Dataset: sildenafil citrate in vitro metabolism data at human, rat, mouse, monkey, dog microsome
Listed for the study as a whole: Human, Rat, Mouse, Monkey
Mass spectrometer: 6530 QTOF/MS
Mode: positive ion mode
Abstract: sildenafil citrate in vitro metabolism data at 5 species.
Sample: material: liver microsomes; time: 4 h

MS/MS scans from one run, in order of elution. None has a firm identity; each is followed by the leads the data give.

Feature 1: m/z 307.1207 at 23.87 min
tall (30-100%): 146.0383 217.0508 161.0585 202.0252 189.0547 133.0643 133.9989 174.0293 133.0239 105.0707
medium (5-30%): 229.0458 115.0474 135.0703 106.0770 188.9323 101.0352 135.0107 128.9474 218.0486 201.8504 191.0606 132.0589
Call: Fragments with one fitting formula: 105.0707 C8H9+, 101.0352 C3H5N2O2+.

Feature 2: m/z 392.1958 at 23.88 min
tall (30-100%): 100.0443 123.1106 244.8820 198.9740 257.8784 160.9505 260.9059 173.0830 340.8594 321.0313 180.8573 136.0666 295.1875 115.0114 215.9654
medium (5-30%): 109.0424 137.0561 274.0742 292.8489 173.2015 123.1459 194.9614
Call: Fragments with one fitting formula: 173.2015 C10H25N2+, 173.0830 C9H9N4+.

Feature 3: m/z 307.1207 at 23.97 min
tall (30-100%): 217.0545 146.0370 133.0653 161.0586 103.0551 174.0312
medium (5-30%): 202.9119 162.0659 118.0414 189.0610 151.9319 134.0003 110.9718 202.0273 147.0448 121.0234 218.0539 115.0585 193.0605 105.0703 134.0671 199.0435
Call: Fragments with one fitting formula: 105.0703 C8H9+, 103.0551 C8H7+.

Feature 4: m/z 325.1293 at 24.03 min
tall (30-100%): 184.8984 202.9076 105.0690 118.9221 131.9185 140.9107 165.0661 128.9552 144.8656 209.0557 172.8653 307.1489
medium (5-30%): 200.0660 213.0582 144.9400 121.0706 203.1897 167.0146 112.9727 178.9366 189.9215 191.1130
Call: Fragments with one fitting formula: 165.0661 C8H9N2O2+.

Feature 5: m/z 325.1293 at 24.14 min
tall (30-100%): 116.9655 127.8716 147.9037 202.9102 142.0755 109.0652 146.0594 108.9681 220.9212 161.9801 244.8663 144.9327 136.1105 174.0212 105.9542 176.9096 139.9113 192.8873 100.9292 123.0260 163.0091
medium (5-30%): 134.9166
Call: Fragments with one fitting formula: 109.0652 C7H9O+.

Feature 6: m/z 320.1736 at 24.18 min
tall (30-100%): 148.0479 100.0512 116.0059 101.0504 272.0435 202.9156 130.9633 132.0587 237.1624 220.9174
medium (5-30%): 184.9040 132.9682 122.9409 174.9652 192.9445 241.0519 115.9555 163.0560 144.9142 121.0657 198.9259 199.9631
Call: Fragments with one fitting formula: 121.0657 C8H9O+, 100.0512 C3H6N3O+.

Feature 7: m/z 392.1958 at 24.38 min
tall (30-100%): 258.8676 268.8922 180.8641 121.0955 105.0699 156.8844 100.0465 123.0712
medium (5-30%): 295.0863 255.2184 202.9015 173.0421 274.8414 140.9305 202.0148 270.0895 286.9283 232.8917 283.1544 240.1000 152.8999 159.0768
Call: Fragments with one fitting formula: 159.0768 C6H11N2O3+, 105.0699 C8H9+.

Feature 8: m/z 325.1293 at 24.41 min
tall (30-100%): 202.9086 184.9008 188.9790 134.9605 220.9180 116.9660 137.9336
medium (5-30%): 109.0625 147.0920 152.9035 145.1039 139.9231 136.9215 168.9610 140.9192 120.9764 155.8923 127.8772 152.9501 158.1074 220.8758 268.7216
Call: Fragments with one fitting formula: 147.0920 C9H11N2+.

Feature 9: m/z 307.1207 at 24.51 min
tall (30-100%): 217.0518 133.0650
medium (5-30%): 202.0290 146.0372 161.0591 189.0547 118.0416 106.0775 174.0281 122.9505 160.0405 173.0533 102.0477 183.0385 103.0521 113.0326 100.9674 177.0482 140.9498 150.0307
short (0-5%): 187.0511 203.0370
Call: Formula candidates: C17H15N4O2+ (score 0.24, explains 50%). Fragments with one fitting formula: 150.0307 C6H4N3O2+, 133.0650 C9H9O+.

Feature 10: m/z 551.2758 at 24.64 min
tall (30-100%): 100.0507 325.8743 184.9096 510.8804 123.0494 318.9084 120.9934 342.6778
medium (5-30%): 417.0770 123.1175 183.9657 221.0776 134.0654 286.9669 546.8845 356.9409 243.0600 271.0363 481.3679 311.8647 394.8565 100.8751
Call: Fragments with one fitting formula: 123.1175 C9H15+, 100.0507 C3H6N3O+.

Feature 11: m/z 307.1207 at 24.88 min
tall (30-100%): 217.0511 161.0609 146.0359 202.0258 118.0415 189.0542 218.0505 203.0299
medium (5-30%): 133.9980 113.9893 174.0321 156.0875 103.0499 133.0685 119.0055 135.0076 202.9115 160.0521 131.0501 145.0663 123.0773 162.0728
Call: Precursor loses C6H10O4 to 161.0609, C6H10O5 to 145.0663.

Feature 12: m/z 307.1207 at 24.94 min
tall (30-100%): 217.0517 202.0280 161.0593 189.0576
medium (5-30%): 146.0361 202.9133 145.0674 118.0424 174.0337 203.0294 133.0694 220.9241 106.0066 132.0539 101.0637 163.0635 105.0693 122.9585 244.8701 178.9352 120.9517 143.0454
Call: Precursor loses C6H10O5 to 145.0674.

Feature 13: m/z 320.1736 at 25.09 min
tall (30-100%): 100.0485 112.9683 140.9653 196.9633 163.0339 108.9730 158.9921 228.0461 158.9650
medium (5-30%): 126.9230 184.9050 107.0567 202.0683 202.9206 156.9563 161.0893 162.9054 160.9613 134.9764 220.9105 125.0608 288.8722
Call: Not annotated.

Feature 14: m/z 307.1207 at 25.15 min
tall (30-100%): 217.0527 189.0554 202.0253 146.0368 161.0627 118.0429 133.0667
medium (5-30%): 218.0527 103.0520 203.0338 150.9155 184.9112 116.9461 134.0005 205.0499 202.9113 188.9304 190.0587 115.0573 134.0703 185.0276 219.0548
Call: Precursor loses C6H10O4 to 161.0627.

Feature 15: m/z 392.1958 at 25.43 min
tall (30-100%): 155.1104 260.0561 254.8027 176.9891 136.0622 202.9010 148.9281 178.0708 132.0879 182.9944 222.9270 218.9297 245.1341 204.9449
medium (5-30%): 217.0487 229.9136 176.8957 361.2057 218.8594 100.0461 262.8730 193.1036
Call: Fragments with one fitting formula: 136.0622 C5H6N5+. Commonly read as 136.0622 (protonated adenine), though other structures fit.

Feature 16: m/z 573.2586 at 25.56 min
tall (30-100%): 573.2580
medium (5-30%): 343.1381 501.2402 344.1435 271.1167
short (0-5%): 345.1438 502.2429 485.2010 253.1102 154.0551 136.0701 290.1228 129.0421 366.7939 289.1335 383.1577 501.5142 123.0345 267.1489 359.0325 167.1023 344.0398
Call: Not annotated.

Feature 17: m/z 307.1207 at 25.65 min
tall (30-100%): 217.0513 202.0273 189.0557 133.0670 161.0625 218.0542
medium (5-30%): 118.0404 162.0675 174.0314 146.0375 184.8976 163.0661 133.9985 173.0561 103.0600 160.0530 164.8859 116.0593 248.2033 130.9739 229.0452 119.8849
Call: Precursor loses C6H10O4 to 161.0625. Fragments with one fitting formula: 118.0404 C6H4N3+.

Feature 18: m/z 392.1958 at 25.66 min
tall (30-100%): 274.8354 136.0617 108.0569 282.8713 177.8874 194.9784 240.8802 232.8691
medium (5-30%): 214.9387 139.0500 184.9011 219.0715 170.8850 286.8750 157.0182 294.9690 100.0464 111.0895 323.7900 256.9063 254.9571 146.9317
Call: No confident match or formula.

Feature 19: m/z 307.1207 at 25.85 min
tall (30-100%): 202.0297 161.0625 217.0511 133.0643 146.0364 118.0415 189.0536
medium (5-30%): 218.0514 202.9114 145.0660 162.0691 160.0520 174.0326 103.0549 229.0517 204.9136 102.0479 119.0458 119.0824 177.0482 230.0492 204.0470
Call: Precursor loses C6H10O4 to 161.0625, C6H10O5 to 145.0660. Fragments with one fitting formula: 103.0549 C8H7+.

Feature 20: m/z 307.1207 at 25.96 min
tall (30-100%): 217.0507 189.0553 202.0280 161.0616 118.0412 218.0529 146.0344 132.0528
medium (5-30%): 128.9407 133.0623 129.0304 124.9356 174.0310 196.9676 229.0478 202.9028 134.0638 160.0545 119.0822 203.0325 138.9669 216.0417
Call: Precursor loses C6H10O4 to 161.0616.

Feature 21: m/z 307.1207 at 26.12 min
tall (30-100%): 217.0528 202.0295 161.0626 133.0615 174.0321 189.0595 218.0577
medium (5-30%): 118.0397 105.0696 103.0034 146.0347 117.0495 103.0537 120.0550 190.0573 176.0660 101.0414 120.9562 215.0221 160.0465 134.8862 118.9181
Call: Precursor loses C6H10O4 to 161.0626. Fragments with one fitting formula: 103.0034 C3H3O4+.

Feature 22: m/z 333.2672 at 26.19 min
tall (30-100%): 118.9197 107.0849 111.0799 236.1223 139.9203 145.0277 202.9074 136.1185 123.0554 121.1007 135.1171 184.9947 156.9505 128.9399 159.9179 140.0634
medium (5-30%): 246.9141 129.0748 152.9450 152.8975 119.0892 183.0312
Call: Fragments with one fitting formula: 123.0554 C6H7N2O+.
